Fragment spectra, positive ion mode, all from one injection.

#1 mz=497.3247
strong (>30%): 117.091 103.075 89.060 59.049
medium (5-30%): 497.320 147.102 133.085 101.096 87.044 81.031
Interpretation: Small ions: 89.060 C4H9O2+, 87.044 C4H7O2+, 59.049 C3H7O+. Possible markers: 89.060 (polyethylene glycol unit). Elutes at 35.2 min.

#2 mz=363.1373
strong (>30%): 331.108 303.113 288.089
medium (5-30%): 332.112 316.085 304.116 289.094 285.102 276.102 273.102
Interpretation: Likely formula C21H18N2O4 ([M+H]+, ion C21H19N2O4+). Estimated probability 0.84. Elutes at 33.8 min.
Peak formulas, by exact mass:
273.102 C18H13N2O+ (C3H6O3 lost)
276.102 C18H14NO2+ (C3H5NO2 lost)
285.102 C19H13N2O+ (C2H6O3 lost)
288.089 C18H12N2O2+•
303.113 C19H15N2O2+ (C2H4O2 lost)
331.108 C20H15N2O3+ (CH4O lost)

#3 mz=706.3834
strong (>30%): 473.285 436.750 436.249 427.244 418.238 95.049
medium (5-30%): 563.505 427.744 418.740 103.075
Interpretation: Not annotated. Elutes at 35.2 min.

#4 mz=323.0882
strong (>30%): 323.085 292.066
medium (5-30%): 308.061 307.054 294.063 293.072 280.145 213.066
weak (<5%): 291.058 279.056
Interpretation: Tentative formulas, best first: C15H13F2N2O4+ 0.46; C19H16O3P+ 0.46. Elutes at 35.0 min.

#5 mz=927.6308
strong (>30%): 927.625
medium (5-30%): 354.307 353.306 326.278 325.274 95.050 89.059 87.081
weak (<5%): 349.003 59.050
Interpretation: Small ions: 95.050 C6H7O+, 89.059 C4H9O2+, 59.050 C3H7O+. Possible markers: 89.059 (polyethylene glycol unit). Elutes at 35.3 min.

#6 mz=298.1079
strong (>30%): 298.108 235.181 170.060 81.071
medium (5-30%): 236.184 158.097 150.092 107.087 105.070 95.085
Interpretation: Small ions: 158.097 C11H12N+, 105.070 C8H9+, 95.085 C7H11+, 81.071 C6H9+. Elutes at 33.9 min.

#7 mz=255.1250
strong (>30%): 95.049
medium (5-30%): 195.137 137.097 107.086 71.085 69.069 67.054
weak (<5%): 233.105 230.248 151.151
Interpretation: Likely formula C13H18O5 ([M+H]+, ion C13H19O5+). Estimated probability 0.73. Elutes at 33.7 min.
Peak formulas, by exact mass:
67.054 C5H7+
69.069 C5H9+
71.085 C5H11+
95.049 C6H7O+
107.086 C8H11+
137.097 C9H13O+

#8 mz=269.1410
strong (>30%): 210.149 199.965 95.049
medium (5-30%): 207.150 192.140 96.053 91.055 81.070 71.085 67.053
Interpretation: Small ions: 91.055 C7H7+, 81.070 C6H9+, 71.085 C5H11+. Possible markers: 91.055 (benzyl or tropylium). Elutes at 34.9 min.

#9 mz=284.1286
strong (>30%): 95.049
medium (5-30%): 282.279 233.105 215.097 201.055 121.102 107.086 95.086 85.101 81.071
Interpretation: Small ions: 121.102 C9H13+, 107.086 C8H11+, 95.086 C7H11+, 85.101 C6H13+, 81.071 C6H9+. Tentative formulas, best first: C10H23NO6P+ 0.14. Elutes at 33.9 min.

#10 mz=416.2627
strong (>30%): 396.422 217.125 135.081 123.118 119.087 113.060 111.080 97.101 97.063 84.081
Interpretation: Small ions: 123.118 C9H15+, 113.060 C6H9O2+, 97.101 C7H13+, 84.081 C5H10N+. Possible markers: 84.081 (lysine or pipecolate immonium). Elutes at 35.2 min.

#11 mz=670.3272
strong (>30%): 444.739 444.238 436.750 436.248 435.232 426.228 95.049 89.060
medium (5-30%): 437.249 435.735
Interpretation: Small ions: 89.060 C4H9O2+. Possible markers: 89.060 (polyethylene glycol unit). Elutes at 34.9 min.

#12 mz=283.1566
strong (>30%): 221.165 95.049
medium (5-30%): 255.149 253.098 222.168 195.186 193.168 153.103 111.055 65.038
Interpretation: Ion formula probably C15H23O5+. Much of the strong signal is not assigned to this ion. Elutes at 34.1 min.

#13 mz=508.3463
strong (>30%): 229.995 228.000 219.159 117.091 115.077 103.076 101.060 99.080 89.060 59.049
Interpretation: Small ions: 89.060 C4H9O2+, 59.049 C3H7O+. Possible markers: 89.060 (polyethylene glycol unit). Tentative formulas, best first: C25H51NO7P+ 0.25. Elutes at 34.4 min.

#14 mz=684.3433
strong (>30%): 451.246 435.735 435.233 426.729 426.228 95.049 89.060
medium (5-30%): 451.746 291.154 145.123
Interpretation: Small ions: 145.123 C8H17O2+, 89.060 C4H9O2+. Possible markers: 89.060 (polyethylene glycol unit). Elutes at 34.6 min.

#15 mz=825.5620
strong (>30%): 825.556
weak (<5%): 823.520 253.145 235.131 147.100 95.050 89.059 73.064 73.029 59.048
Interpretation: Small ions: 95.050 C6H7O+, 89.059 C4H9O2+, 73.029 C3H5O2+, 59.048 C3H7O+. Possible markers: 89.059 (polyethylene glycol unit). Elutes at 34.3 min.

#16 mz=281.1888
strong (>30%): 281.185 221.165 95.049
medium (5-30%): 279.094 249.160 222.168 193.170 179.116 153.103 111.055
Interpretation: Likely formula C15H24N2O3 ([M+H]+, ion C15H25N2O3+). Estimated probability 0.84. Elutes at 34.1 min.
Peak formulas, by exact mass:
95.049 C6H7O+
111.055 C5H7N2O+
153.103 C8H13N2O+
193.170 C12H21N2+ (C3H4O3 lost)
221.165 C13H21N2O+ (C2H4O2 lost)
249.160 C14H21N2O2+ (CH4O lost)
281.185 precursor

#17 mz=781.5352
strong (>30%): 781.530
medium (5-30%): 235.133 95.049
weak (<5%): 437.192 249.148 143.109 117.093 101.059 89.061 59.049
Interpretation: Small ions: 89.061 C4H9O2+, 59.049 C3H7O+. Possible markers: 89.061 (polyethylene glycol unit). Elutes at 34.7 min.

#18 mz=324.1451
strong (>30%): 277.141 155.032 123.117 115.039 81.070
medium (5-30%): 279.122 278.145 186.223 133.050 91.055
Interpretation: Likely formula C14H23NO6 ([M+Na]+, ion C14H23NNaO6+). Estimated probability 0.89. Elutes at 35.3 min.
Peak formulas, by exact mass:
81.070 C6H9+
91.055 C7H7+
115.039 C5H7O3+
123.117 C9H15+
133.050 C5H9O4+
155.032 C5H8NaO4+
279.122 C13H20NaO5+ (CH3NO lost)

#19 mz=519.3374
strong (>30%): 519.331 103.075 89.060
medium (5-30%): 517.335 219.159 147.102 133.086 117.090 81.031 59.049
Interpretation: Small ions: 89.060 C4H9O2+, 59.049 C3H7O+. Possible markers: 89.060 (polyethylene glycol unit). Tentative formulas, best first: C30H47O7+ 0.40. Elutes at 34.7 min.

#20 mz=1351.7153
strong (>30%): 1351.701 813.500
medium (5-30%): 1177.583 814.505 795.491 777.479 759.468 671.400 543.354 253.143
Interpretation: Unknown. Elutes at 34.5 min.

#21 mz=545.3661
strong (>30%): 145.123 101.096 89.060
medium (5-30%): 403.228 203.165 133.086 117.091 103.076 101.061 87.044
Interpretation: Small ions: 101.061 C5H9O2+, 89.060 C4H9O2+, 87.044 C4H7O2+. Possible markers: 89.060 (polyethylene glycol unit). Elutes at 34.7 min.

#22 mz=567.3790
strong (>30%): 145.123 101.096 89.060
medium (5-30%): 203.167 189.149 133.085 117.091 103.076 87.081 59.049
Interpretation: Small ions: 89.060 C4H9O2+, 59.049 C3H7O+. Possible markers: 89.060 (polyethylene glycol unit). Elutes at 34.4 min.

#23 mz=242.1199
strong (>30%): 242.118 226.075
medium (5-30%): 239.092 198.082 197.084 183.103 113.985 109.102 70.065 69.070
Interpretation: Likely formula C15H15NO2 ([M+H]+, ion C15H16NO2+). Elutes at 33.8 min.

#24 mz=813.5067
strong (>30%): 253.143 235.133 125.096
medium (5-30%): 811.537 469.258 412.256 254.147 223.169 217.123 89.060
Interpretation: Likely formula C43H72O14 ([M+H]+, ion C43H73O14+). Estimated probability 0.75. Elutes at 35.0 min.
Peak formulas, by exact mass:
89.060 C4H9O2+
125.096 C8H13O+
217.123 C14H17O2+
223.169 C14H23O2+
235.133 C14H19O3+
253.143 C14H21O4+

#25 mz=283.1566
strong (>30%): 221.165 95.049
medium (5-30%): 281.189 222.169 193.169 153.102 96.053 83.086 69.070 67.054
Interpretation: Ion formula probably C15H23O5+. Estimated probability 0.51. Elutes at 35.1 min.
Peak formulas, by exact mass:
67.054 C5H7+
69.070 C5H9+
83.086 C6H11+
95.049 C6H7O+

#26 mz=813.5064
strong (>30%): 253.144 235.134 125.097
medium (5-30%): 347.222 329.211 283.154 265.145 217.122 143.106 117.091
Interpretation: Likely formula C43H72O14 ([M+H]+, ion C43H73O14+). Estimated probability 0.73. Elutes at 34.3 min.
Peak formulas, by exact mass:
117.091 C6H13O2+
125.097 C8H13O+
143.106 C8H15O2+
217.122 C14H17O2+
235.134 C14H19O3+
253.144 C14H21O4+
265.145 C15H21O4+
283.154 C15H23O5+
329.211 C21H29O3+
347.222 C21H31O4+

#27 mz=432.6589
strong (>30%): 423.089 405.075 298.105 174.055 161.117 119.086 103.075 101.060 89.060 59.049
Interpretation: Small ions: 119.086 C9H11+, 89.060 C4H9O2+, 59.049 C3H7O+. Possible markers: 89.060 (polyethylene glycol unit). Elutes at 34.0 min.

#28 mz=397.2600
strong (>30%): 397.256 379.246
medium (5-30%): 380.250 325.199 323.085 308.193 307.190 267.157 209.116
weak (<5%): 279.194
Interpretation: Ion formula probably C20H38NaO6+. Estimated probability 0.51. Elutes at 35.3 min.
Peak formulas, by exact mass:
209.116 C10H18NaO3+
267.157 C13H24NaO4+
325.199 C16H30NaO5+ (C4H8O lost)
379.246 C20H36NaO5+ (H2O lost)
397.256 precursor

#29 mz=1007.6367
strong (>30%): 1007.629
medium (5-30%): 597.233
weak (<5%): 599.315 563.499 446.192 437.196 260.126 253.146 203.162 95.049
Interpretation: Unassigned. Elutes at 33.7 min.

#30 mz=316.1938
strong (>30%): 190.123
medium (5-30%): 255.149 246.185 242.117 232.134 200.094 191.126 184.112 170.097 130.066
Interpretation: Ion formula probably C19H26NO3+. Estimated probability 0.65. Elutes at 33.8 min.
Peak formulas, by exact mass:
130.066 C9H8N+
170.097 C12H12N+
184.112 C13H14N+
190.123 C12H16NO+
232.134 C14H18NO2+ (C5H8O lost)
242.117 C15H16NO2+ (C4H10O lost)
246.185 C16H24NO+ (C3H2O2 lost)

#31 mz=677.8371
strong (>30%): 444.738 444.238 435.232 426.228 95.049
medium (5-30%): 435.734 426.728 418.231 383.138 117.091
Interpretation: No annotation. Elutes at 33.9 min.

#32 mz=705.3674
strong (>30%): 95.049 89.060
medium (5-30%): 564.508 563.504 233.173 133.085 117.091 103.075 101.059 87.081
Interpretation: Small ions: 89.060 C4H9O2+, 87.081 C5H11O+. Possible markers: 89.060 (polyethylene glycol unit). Elutes at 34.8 min.

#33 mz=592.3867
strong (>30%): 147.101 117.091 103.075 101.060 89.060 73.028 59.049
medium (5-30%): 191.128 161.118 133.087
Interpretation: Small ions: 133.087 C6H13O3+, 89.060 C4H9O2+, 73.028 C3H5O2+, 59.049 C3H7O+. Possible markers: 133.087 (polyethylene glycol unit), 89.060 (polyethylene glycol unit). Tentative formulas, best first: C31H55NNaO8+ 0.13; C33H54NO8+ 0.11. Elutes at 35.3 min.

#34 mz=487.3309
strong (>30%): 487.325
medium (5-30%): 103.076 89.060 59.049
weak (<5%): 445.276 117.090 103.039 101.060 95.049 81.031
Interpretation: Small ions: 103.039 C4H7O3+, 89.060 C4H9O2+, 59.049 C3H7O+. Possible markers: 89.060 (polyethylene glycol unit). Elutes at 34.8 min.

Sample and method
Source: Nocardia
Instrument: maXis
Preparation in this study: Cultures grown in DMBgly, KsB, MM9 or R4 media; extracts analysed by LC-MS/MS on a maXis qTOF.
Strain: IFM0406
Medium: MM9
Dataset: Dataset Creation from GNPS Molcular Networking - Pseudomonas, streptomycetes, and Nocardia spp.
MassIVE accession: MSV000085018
